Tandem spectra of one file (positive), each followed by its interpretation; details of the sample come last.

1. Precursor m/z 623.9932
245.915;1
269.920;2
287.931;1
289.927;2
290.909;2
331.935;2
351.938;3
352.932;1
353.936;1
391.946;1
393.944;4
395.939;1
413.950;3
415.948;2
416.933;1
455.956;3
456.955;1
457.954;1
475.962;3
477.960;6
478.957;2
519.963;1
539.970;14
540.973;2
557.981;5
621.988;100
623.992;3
Reads as inorganic or metal-containing ion. Retention 622 s.

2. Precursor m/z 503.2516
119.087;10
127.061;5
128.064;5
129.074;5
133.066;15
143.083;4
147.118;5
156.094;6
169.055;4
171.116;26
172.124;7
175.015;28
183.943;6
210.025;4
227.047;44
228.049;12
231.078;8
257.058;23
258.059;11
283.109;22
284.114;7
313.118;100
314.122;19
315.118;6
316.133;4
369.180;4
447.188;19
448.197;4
Tentative composition C28H40O6P+. Retention 522 s.
Peaks:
  133.066 C9H9O+
  171.116 C13H15+
  175.015 C6H8O4P+
  283.109 C14H20O4P+
  313.118 C15H22O5P+
  369.180 C19H30O5P+
  447.188 C24H32O6P+ (loss of C4H8)

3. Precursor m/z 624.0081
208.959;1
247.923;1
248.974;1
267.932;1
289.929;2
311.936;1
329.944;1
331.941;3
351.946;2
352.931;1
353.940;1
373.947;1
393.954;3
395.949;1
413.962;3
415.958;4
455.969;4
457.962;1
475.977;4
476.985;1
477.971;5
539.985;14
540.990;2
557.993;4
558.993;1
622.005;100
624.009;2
Reads as inorganic or metal-containing ion. Retention 638 s.

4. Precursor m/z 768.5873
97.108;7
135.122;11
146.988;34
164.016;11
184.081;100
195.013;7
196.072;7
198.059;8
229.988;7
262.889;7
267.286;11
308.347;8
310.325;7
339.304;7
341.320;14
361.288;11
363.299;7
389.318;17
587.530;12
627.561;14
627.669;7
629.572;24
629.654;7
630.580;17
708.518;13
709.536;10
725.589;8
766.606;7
Tentative composition C44H83NO7P+. Retention 660 s.

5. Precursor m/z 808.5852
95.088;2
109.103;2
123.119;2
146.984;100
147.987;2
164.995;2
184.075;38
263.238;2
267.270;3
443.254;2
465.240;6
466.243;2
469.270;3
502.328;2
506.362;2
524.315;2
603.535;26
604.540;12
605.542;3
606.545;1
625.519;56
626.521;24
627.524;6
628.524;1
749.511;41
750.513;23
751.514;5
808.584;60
The ion is C44H84NNaO8P+. Class: Glycerophospholipids. Retention 613 s.
Peaks:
  146.984 C4H4O4P+
  184.075 C12H10NO+
  465.240 C23H39NaO6P+
  749.511 C41H75NaO8P+ (loss of C3H9N)
  808.584 precursor

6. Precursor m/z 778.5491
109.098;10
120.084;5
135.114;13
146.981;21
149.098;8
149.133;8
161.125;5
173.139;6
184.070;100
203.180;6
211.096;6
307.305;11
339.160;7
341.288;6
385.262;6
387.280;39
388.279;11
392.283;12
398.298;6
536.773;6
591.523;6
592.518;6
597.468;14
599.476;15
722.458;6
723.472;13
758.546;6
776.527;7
By mass alone: 149.133 C11H17+. No formula scored well. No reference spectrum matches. Retention 601 s.

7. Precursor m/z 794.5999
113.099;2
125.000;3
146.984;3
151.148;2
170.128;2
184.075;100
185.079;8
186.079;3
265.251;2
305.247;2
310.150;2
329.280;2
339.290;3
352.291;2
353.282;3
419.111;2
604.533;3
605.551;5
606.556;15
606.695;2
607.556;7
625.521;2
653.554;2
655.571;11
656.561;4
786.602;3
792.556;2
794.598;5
Tentative composition C46H85NO7P+. A better scan would help confirm this. Retention 641 s.
Peaks:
  184.075 C12H10NO+
  656.561 C42H74NO4+
  794.598 precursor

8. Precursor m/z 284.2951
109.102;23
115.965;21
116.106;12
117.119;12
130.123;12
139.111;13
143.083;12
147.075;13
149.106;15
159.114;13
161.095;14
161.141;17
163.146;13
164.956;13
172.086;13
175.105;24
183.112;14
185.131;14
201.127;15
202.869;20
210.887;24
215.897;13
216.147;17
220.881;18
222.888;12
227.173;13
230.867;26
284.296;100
Tentative composition C18H38NO+. A better scan would help confirm this. Some main peaks are unassigned, so the spectrum may be mixed. Retention 535 s.

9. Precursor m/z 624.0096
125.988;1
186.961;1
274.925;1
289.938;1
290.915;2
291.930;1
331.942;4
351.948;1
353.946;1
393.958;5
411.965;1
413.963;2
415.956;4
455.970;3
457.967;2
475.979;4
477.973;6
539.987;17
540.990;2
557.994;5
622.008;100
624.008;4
Reads as inorganic or metal-containing ion. Retention 607 s.

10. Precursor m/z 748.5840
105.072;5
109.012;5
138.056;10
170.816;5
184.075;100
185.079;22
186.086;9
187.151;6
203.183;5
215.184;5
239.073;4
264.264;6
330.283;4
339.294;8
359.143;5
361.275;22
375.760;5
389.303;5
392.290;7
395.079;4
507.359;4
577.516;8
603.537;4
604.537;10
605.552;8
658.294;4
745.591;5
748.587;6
Likely formula C41H82NO8P ([M+H]+, ion C41H83NO8P+). Class: Glycerophospholipids. Retention 553 s.
Peaks:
  109.012 C2H5O5+
  184.075 C12H10NO+
  389.303 C25H41O3+
  392.290 C20H43NO4P+
  577.516 C37H69O4+
  603.537 C39H71O4+
  604.537 C35H75NO4P+
  605.552 C39H73O4+
  748.587 precursor

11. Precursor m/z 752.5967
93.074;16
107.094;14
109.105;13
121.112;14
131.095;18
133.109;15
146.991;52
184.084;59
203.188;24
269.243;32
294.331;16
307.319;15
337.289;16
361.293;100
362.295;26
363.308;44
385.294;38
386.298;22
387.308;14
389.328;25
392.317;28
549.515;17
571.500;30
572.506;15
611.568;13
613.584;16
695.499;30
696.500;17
Precursor loses C8H13NO5 to 549.515. Formula candidates: C44H83NO6P+ (78% of fragment height). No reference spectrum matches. Retention 733 s.

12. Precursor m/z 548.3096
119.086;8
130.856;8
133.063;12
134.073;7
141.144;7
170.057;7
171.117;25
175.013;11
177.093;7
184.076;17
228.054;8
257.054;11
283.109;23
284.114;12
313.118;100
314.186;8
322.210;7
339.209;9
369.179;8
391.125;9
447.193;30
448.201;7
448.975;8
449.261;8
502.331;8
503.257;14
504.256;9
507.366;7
By mass alone: 171.117 C13H15+, 119.086 C9H11+. No formula scored well. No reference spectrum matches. Retention 524 s.

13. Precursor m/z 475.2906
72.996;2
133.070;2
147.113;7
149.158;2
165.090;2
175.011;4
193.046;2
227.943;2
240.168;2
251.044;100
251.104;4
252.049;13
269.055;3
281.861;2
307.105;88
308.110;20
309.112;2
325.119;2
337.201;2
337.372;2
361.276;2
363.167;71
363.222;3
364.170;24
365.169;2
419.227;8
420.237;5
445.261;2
Tentative composition C28H40N2NaO3+. A better scan would help confirm this. Retention 490 s.
Peaks:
  307.105 C16H16N2NaO3+
  363.167 C20H24N2NaO3+
  419.227 C24H32N2NaO3+ (loss of C4H8)

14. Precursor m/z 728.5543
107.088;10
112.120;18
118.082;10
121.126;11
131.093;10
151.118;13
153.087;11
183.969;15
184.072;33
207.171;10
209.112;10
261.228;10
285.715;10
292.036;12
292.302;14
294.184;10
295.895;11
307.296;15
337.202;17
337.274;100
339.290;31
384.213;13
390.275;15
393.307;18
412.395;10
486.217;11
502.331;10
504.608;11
Tentative composition C41H79NO7P+. Class: Glycerophospholipids. Retention 557 s.
Peaks:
  184.072 C5H15NO4P+
  292.302 C20H38N+
  337.274 C21H37O3+
  339.290 C21H39O3+
  390.275 C20H41NO4P+
  412.395 C29H50N+
  502.331 C26H49NO6P+

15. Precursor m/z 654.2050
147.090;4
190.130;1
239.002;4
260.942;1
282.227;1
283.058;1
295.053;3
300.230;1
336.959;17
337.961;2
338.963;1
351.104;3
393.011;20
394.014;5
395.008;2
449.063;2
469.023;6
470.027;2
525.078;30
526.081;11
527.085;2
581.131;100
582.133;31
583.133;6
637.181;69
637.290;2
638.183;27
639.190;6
Precursor loses NH3 to 637.181. Formula candidates: C29H34F2N3O12+ (98% of fragment height). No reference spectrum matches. Retention 582 s.

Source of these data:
Species: Homo sapiens
Mass spectrometer: maXis
Sample: material: gastrointestinal mucosal biopsy or stool; method: organic extract, maXis
Dataset: Human dataset
Accession: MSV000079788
